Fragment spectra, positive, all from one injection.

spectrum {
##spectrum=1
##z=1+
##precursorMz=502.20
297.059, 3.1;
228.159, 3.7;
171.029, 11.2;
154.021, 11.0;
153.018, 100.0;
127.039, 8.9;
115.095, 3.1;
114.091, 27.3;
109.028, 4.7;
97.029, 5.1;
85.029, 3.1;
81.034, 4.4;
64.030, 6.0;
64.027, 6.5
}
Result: C23H33O12+; most likely C23H32O12 as [M+H]+. No structure assigned. What was isolated is the M+1 isotope of that ion. RT = 161 s

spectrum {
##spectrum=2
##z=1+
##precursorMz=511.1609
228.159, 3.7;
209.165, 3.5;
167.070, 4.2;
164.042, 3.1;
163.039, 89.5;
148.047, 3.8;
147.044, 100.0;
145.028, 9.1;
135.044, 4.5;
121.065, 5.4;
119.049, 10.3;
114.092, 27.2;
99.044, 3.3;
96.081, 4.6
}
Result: By mass alone: 121.065 C8H9O+, 114.092 C6H12NO+. RT = 164 s

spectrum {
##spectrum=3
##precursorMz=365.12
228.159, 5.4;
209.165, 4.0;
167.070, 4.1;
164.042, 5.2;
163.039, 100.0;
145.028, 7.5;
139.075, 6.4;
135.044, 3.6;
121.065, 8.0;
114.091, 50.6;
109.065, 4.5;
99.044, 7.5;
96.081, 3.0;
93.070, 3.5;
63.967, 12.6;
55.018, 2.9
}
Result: By mass alone: 121.065 C8H9O+, 114.091 C6H12NO+, 99.044 C5H7O2+. RT = 165 s

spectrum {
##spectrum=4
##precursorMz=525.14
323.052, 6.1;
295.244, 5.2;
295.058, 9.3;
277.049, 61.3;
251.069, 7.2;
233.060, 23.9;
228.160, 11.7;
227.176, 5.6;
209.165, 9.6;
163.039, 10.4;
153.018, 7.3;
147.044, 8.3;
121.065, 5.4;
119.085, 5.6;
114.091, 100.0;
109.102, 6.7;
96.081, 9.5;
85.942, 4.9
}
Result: By mass alone: 121.065 C8H9O+, 114.091 C6H12NO+, 109.102 C8H13+, 96.081 C6H10N+. RT = 166 s

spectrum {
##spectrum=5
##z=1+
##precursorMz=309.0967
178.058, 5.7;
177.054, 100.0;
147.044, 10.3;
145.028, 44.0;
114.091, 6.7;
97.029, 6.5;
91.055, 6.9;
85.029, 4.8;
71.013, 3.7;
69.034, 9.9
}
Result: By mass alone: 114.091 C6H12NO+, 97.029 C5H5O2+, 91.055 C7H7+, 69.034 C4H5O+. RT = 168 s

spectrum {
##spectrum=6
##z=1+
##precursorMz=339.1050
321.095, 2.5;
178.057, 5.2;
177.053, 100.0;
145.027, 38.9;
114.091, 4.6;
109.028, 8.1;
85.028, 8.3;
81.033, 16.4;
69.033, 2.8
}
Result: By mass alone: 85.028 C4H5O2+, 81.033 C5H5O+. RT = 175 s

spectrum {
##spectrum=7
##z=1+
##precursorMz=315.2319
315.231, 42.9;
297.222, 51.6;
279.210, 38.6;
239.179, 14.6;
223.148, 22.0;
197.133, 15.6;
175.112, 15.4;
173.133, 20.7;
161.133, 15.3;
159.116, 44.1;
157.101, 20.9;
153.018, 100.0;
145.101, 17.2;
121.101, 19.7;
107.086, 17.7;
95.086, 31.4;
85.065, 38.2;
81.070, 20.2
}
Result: By mass alone: 173.133 C13H17+, 161.133 C12H17+, 157.101 C12H13+, 145.101 C11H13+, 107.086 C8H11+, 95.086 C7H11+, 85.065 C5H9O+, 81.070 C6H9+. RT = 186 s

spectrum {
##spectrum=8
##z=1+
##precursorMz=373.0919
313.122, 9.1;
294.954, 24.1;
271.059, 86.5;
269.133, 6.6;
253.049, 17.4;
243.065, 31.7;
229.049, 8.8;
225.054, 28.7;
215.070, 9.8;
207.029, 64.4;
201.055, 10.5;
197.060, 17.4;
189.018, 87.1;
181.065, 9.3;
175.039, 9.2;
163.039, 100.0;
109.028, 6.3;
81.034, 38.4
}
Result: By mass alone: 109.028 C6H5O2+, 81.034 C5H5O+. RT = 188 s

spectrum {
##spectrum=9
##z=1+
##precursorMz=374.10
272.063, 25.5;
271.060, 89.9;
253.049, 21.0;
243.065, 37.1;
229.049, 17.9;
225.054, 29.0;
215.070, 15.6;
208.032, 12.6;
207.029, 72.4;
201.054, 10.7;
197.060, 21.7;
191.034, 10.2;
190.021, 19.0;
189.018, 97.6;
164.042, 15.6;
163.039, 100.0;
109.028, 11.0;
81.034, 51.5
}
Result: By mass alone: 109.028 C6H5O2+, 81.034 C5H5O+. RT = 189 s

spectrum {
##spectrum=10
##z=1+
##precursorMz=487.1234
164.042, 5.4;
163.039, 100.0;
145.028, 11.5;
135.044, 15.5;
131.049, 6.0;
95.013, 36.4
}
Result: By mass alone: 131.049 C9H7O+, 95.013 C5H3O2+. RT = 196 s

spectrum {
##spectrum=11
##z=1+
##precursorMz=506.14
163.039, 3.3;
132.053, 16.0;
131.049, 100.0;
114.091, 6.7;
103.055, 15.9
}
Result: By mass alone: 131.049 C9H7O+, 114.091 C6H12NO+, 103.055 C8H7+. RT = 198 s

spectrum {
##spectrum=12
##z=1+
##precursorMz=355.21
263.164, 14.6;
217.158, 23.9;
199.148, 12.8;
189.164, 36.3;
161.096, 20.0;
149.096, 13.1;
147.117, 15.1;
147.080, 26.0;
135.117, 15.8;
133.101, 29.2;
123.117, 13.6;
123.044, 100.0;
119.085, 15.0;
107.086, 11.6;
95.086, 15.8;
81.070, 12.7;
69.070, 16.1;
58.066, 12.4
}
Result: By mass alone: 161.096 C11H13O+, 147.117 C11H15+, 133.101 C10H13+, 123.117 C9H15+, 123.044 C7H7O2+, 119.085 C9H11+, 107.086 C8H11+, 95.086 C7H11+, 81.070 C6H9+, 69.070 C5H9+, 58.066 C3H8N+. RT = 218 s

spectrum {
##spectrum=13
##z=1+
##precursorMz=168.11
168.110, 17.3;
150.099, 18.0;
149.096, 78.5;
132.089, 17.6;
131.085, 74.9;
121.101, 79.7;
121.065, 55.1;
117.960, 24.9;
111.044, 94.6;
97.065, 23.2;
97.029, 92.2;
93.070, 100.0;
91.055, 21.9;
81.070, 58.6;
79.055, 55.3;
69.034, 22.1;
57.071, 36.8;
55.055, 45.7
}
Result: The ion is C10H15O2+. What was isolated is the M+1 isotope of that ion. RT = 220 s

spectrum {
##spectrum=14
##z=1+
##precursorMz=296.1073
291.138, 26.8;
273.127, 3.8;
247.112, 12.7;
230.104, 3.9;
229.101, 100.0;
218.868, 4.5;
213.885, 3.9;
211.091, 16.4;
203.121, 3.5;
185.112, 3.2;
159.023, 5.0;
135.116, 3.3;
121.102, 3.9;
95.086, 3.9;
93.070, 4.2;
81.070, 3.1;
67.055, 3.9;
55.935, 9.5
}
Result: Not annotated. RT = 220 s

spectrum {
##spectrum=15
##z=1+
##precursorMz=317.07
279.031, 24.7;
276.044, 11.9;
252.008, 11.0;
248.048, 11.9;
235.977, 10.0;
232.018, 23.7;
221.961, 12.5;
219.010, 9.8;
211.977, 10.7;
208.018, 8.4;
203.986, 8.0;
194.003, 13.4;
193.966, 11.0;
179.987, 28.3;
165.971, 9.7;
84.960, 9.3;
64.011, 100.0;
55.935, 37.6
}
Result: No annotation. RT = 229 s

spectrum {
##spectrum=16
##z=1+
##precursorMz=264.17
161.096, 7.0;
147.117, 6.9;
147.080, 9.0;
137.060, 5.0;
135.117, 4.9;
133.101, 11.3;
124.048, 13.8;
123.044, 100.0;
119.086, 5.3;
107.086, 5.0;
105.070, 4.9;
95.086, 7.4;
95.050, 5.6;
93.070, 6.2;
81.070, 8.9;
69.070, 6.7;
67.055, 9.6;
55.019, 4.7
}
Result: By mass alone: 161.096 C11H13O+, 147.117 C11H15+, 133.101 C10H13+, 123.044 C7H7O2+, 119.086 C9H11+, 95.086 C7H11+, 95.050 C6H7O+, 93.070 C7H9+, 81.070 C6H9+, 69.070 C5H9+, 67.055 C5H7+. RT = 236 s

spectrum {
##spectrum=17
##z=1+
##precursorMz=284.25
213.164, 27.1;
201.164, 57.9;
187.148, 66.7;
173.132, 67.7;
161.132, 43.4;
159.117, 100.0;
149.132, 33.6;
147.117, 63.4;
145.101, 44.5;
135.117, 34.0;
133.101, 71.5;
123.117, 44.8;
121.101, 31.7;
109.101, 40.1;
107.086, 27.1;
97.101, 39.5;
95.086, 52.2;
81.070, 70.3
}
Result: By mass alone: 81.070 C6H9+. RT = 274 s

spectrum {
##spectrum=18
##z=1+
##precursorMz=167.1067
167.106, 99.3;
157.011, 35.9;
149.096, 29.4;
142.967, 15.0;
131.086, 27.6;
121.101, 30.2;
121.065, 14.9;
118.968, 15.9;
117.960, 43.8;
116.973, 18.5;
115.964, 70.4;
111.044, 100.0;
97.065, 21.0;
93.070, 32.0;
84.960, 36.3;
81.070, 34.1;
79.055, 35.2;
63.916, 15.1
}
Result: By mass alone: 149.096 C10H13O+, 121.065 C8H9O+, 111.044 C6H7O2+, 97.065 C6H9O+, 93.070 C7H9+, 81.070 C6H9+, 79.055 C6H7+. RT = 286 s

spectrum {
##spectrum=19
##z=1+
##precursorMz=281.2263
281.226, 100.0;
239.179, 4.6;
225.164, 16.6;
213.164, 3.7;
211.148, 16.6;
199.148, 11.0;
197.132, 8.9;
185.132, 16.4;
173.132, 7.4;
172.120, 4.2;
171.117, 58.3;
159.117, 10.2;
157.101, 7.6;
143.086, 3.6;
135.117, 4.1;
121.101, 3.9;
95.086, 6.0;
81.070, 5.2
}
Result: By mass alone: 173.132 C13H17+, 171.117 C13H15+, 159.117 C12H15+, 157.101 C12H13+, 143.086 C11H11+, 135.117 C10H15+, 95.086 C7H11+, 81.070 C6H9+. RT = 309 s

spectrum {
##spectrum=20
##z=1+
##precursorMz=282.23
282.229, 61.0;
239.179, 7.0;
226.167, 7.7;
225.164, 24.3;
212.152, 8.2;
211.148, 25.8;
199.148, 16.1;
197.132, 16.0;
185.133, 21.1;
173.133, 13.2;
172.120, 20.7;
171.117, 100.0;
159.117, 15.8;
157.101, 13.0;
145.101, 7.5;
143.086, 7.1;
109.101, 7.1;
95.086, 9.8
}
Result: Best ion formula, uncertain: C21H29+. What was isolated is the M+1 isotope of that ion. RT = 309 s

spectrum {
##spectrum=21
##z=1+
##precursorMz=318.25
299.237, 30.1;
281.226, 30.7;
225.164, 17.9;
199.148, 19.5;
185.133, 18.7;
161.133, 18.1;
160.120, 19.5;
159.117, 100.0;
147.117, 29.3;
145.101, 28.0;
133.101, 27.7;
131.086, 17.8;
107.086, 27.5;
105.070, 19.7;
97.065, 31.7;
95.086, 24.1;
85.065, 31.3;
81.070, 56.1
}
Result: Best ion formula, uncertain: C21H33O2+. What was isolated is the M+1 isotope of that ion. RT = 310 s

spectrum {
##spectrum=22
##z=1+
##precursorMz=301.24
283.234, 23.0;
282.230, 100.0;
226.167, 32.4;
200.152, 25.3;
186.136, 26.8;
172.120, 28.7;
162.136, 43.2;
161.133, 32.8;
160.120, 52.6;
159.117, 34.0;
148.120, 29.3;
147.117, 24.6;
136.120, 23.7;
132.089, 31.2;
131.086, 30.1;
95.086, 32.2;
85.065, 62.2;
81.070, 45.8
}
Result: By mass alone: 95.086 C7H11+, 85.065 C5H9O+, 81.070 C6H9+. RT = 311 s

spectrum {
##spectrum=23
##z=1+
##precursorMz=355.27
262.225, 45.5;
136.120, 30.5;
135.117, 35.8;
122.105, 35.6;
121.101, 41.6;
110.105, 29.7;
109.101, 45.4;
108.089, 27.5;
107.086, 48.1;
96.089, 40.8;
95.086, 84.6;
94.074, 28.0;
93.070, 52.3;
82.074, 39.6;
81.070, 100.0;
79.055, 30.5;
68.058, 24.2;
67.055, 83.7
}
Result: By mass alone: 135.117 C10H15+, 109.101 C8H13+, 107.086 C8H11+, 95.086 C7H11+, 93.070 C7H9+, 81.070 C6H9+, 79.055 C6H7+, 67.055 C5H7+. RT = 315 s

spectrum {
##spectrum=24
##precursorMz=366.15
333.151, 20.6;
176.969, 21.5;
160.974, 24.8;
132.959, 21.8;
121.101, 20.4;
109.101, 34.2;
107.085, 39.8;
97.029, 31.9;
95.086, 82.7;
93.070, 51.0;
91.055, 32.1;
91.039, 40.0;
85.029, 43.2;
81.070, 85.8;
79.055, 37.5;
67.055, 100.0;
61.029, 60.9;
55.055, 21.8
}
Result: By mass alone: 109.101 C8H13+, 107.085 C8H11+, 97.029 C5H5O2+, 95.086 C7H11+, 93.070 C7H9+, 91.055 C7H7+, 91.039 C3H7O3+, 85.029 C4H5O2+, 81.070 C6H9+, 79.055 C6H7+, 67.055 C5H7+, 61.029 C2H5O2+, 55.055 C4H7+. Possible markers: 91.055 (benzyl or tropylium). RT = 315 s

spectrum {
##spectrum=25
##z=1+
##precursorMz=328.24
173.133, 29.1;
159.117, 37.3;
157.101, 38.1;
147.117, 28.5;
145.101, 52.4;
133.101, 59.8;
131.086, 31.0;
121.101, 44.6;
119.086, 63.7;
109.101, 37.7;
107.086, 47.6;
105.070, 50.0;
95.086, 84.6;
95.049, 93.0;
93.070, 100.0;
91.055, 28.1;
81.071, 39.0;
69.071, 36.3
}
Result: By mass alone: 173.133 C13H17+, 159.117 C12H15+, 157.101 C12H13+, 147.117 C11H15+, 145.101 C11H13+, 133.101 C10H13+, 131.086 C10H11+, 119.086 C9H11+, 109.101 C8H13+, 107.086 C8H11+, 105.070 C8H9+, 95.086 C7H11+, 95.049 C6H7O+, 93.070 C7H9+, 91.055 C7H7+, 69.071 C5H9+. Possible markers: 91.055 (benzyl or tropylium). RT = 334 s

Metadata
Species: Euphorbiaceae
Mass spectrometer: Q-Exactive Plus
Preparation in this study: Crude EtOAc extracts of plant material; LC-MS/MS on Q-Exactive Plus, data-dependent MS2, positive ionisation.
Extract: ethyl acetate
Method: Q-Exactive Plus, ddMS2, positive mode
Material: plant crude extract
Setting: New Caledonia
Data set: New Caledonian Euphorbiaceae part2
